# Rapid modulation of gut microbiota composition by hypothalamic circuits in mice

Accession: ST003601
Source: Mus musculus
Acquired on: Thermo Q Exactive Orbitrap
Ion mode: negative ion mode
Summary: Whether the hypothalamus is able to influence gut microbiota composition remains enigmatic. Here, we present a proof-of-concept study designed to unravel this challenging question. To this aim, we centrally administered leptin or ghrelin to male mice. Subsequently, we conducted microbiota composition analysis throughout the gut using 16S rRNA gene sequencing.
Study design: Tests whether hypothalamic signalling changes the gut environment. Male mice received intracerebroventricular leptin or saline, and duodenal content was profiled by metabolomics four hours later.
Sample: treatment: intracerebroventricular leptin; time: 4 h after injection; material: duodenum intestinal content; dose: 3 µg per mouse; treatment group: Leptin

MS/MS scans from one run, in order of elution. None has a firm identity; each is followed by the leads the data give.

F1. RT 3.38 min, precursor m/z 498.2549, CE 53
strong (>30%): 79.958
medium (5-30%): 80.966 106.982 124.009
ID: C25H40NO7S-; most likely C25H41NO7S as [M-H]-. No structure assigned. The spectrum may be mixed.
Annotated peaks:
  80.966 HO3S-
Ranked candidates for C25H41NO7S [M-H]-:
  CC(CC(=O)NCCS(=O)(=O)O)C1CCC2C3C(=O)CC4CC(O)CCC4(C)C3CC(O)C12C (in silico): 12%
  not listed: 88%

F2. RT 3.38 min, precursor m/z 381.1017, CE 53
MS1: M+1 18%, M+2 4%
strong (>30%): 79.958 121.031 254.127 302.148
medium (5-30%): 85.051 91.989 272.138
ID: Ion formula C18H21O7S-; adduct and structure open. A better scan would help confirm this. Some main peaks are unassigned, so the spectrum may be mixed.

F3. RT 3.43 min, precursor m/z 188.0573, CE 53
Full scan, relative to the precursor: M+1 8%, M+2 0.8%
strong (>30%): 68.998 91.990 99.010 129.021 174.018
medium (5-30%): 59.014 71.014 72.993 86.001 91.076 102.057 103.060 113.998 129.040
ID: Losses from the precursor: C3H2O3 to 102.057, C5H7NO3 to 59.014. Small ions: 72.993 C2HO3-, 71.014 C3H3O2-, 59.014 C2H3O2-.
